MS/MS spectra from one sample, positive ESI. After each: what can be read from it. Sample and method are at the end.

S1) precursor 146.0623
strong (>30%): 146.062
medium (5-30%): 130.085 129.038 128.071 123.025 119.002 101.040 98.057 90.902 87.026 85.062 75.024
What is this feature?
Composition C6H12NOS+; not identified further. This scan alone may not settle the call. Elutes at 36 s.

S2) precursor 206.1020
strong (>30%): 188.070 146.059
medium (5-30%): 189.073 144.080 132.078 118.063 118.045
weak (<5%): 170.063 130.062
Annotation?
Tentative composition C8H16NO5+. Another ion of the same compound would help confirm this. Much of the strong signal is not assigned to this ion. Elutes at 97 s.

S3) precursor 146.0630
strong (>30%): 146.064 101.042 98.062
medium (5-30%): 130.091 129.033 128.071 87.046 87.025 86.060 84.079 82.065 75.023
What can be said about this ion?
Composition C6H12NOS+; not identified further. (p = 0.95). Elutes at 34 s.
Peaks:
  82.065 = C5H8N+ (loss of CH4OS)
  86.060 = C4H8NO+ (loss of C2H4S)
  87.025 = C4H7S+ (loss of C2H5NO)
  101.042 = C5H9S+ (loss of CH3NO)
  146.064 = precursor

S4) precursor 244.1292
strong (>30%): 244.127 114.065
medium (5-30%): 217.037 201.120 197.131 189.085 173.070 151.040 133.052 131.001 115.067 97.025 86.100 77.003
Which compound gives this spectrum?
Tentative composition C10H18N3O4+. Another ion of the same compound would help confirm this. (p = 0.55). Elutes at 77 s.
Peaks:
  114.065 = C4H8N3O+
  173.070 = C10H9N2O+ (loss of H9NO3)
  189.085 = C7H13N2O4+ (loss of C3H5N)
  244.127 = precursor

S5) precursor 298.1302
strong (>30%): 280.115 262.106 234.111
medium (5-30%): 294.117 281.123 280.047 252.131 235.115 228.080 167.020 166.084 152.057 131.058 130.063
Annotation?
C14H20NO6+; most likely C14H19NO6 as [M+H]+. No structure assigned. Class: Carboxylic acids and derivatives. This scan alone may not settle the call. (p = 0.88). Elutes at 54 s.
Possible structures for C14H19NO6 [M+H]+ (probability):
  O=C(O)C(Cc1ccccc1)NCC(=O)C(O)C(O)CO, p=11%
  other, p=89%
Peaks:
  234.111 = C13H16NO3+ (loss of CH2O2 + H2O)
  262.106 = C14H16NO4+ (loss of 2 H2O)
  280.115 = C14H18NO5+ (loss of H2O)
  281.123 = C14H19NO5+•

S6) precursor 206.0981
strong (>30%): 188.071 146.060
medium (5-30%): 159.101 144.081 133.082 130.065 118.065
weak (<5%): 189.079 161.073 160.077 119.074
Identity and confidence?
Fragments with one fitting formula: 144.081 C10H10N+, 130.065 C9H8N+, 118.065 C8H8N+. Elutes at 95 s.

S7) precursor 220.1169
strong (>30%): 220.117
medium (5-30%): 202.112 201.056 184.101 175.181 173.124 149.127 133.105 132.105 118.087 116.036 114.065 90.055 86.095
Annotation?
Tentative composition C9H18NO5+. Elutes at 59 s.

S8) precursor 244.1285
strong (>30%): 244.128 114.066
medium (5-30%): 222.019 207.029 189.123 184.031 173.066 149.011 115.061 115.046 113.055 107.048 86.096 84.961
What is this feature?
Fragments with one fitting formula: 86.096 C5H12N+. Candidate ion formulas, none certain: C10H18N3O4+ (score 0.13, explains 44%). Elutes at 82 s.

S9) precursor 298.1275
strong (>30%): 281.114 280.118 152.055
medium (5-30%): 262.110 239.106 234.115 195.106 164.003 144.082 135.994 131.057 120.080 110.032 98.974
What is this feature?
Tentative composition C14H20NO6+. (p = 0.69). Elutes at 49 s.
Possible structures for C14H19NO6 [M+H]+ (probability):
  COc1ccc(C=NC2C(O)OC(CO)C(O)C2O)cc1, p=21%
  other, p=79%
Peaks:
  120.080 = C8H10N+
  152.055 = C4H10NO5+
  280.118 = C14H18NO5+ (loss of H2O)

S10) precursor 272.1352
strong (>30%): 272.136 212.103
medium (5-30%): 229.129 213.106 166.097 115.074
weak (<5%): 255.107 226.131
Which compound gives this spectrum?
Tentative composition C10H18N5O4+. (p = 0.50). Elutes at 34 s.
Peaks:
  115.074 = C6H11O2+
  166.097 = C8H12N3O+
  212.103 = C9H14N3O3+ (loss of CH4N2O)
  229.129 = C9H17N4O3+ (loss of HNCO)
  255.107 = C10H15N4O4+ (loss of NH3)
  272.136 = precursor

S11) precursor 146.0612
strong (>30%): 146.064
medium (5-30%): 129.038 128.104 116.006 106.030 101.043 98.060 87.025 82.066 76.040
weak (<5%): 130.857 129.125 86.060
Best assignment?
Unknown. Elutes at 40 s.

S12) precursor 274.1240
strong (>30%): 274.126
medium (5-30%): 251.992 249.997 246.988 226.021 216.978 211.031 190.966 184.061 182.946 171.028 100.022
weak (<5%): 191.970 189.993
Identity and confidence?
Tentative composition C10H21NNaO6+. Another ion of the same compound would help confirm this. Elutes at 108 s.

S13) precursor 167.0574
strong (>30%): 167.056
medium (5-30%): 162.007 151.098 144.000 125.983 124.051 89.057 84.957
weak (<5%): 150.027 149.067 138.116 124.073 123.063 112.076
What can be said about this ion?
Tentative composition C6H7N4O2+. This scan alone may not settle the call. Elutes at 36 s.

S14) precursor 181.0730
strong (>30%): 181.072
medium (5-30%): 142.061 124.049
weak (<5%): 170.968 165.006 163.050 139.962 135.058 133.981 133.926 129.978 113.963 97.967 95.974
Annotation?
Tentative composition C7H9N4O2+. Elutes at 108 s.

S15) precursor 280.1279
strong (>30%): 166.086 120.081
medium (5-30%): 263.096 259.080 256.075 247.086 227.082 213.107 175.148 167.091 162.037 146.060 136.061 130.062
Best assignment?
Fragments with one fitting formula: 120.081 C8H10N+. Possible markers: 120.081 (phenylalanine immonium). Elutes at 113 s.

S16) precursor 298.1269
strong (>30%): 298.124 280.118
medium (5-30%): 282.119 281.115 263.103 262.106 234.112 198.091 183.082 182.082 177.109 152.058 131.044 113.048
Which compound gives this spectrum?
C14H20NO6+; most likely C14H19NO6 as [M+H]+. No structure assigned. This scan alone may not settle the call. (p = 0.84). Elutes at 51 s.
Possible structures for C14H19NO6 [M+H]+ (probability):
  O=C(O)C(Cc1ccccc1)NCC(=O)C(O)C(O)CO, p=16%
  O=C(O)C(Cc1ccccc1)NCC1(O)OCC(O)C1O, p=7%
  other, p=77%
Peaks:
  198.091 = C13H12NO+
  234.112 = C13H16NO3+ (loss of CH2O2 + H2O)
  262.106 = C14H16NO4+ (loss of 2 H2O)
  280.118 = C14H18NO5+ (loss of H2O)
  298.124 = precursor

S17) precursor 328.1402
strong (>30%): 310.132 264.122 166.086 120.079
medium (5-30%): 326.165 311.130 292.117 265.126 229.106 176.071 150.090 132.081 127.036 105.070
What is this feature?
C15H22NO7+; most likely C15H21NO7 as [M+H]+. No structure assigned. (p = 0.80). Elutes at 45 s.
Peaks:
  105.070 = C8H9+
  120.079 = C8H10N+
  132.081 = C9H10N+
  150.090 = C9H12NO+
  166.086 = C9H12NO2+
  229.106 = C11H17O5+ (loss of C4H5NO2)
  264.122 = C14H18NO4+ (loss of CH2O2 + H2O)
  292.117 = C15H18NO5+ (loss of 2 H2O)

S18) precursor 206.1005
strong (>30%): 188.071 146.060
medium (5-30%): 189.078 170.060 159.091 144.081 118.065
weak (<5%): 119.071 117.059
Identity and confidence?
Likely Tryptophan, NC(Cc1c[nH]c2ccccc12)C(=O)O (C11H12N2O2, [M+H]+). Class: Indoles and derivatives. What was isolated is the M+1 isotope of that ion. (p = 0.79). Elutes at 96 s.

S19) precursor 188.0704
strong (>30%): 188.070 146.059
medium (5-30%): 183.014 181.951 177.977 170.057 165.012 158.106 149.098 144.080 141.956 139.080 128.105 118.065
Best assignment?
Composition C11H10NO2+; not identified further. Elutes at 96 s.

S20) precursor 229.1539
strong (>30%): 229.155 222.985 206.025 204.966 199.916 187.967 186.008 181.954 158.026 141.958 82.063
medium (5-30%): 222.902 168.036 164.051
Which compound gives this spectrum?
Tentative composition C11H21N2O3+. This scan alone may not settle the call. Much of the strong signal is not assigned to this ion. Elutes at 63 s.

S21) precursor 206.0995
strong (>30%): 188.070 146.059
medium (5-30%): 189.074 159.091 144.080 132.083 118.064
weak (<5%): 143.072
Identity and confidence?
Tentatively Tryptophan, NC(Cc1c[nH]c2ccccc12)C(=O)O (C11H12N2O2, [M+H]+). What was isolated is the M+1 isotope of that ion. (p = 0.67). Elutes at 100 s.

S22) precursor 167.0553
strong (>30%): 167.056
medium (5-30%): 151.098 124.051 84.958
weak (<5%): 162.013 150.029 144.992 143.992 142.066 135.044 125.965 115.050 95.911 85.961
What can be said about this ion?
Tentative composition C6H7N4O2+. This scan alone may not settle the call. Elutes at 37 s.

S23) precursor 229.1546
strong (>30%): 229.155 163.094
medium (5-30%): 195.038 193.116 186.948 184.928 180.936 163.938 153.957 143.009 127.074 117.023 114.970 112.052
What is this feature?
Tentative composition C11H21N2O3+. This scan alone may not settle the call. Much of the strong signal is not assigned to this ion. Elutes at 65 s.

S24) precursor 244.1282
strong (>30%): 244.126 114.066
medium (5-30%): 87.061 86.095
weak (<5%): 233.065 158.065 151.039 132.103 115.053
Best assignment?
Fragments with one fitting formula: 86.095 C5H12N+. Candidate ion formulas, none certain: C10H18N3O4+ (score 0.09, explains 54%). Elutes at 80 s.

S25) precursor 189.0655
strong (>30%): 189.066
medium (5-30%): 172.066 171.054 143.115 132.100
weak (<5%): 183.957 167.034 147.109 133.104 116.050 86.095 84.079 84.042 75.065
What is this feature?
C10H9N2O2+; most likely C10H8N2O2 as [M+H]+. No structure assigned. Elutes at 52 s.

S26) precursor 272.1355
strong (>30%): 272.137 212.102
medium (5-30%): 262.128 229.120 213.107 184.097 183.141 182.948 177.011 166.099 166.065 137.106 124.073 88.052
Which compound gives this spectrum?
Fragments with one fitting formula: 137.106 C8H13N2+. Elutes at 68 s.

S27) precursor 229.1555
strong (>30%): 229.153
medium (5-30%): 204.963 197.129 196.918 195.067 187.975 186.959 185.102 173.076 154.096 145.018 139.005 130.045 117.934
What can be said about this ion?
Tentative composition C11H21N2O3+. This scan alone may not settle the call. Much of the strong signal is not assigned to this ion. Elutes at 68 s.

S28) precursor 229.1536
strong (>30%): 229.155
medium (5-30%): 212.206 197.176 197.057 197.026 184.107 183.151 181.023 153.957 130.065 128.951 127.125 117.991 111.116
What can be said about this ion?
Tentative composition C11H21N2O3+. This scan alone may not settle the call. Elutes at 96 s.

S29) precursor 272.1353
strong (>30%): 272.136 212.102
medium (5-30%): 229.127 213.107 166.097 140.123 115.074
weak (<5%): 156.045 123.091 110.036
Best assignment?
Tentative composition C10H18N5O4+. (p = 0.50). Elutes at 33 s.
Peaks:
  123.091 = C7H11N2+
  166.097 = C8H12N3O+
  212.102 = C9H14N3O3+ (loss of CH4N2O)
  229.127 = C9H17N4O3+ (loss of HNCO)
  272.136 = precursor

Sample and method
Species: Homo sapiens
Instrument: maXis
Study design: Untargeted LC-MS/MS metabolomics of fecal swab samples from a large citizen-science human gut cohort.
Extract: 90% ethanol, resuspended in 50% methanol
Clinical group: unhealthy (not otherwise specified)
Material: feces
Project: AmericanGut3K dataset
Repository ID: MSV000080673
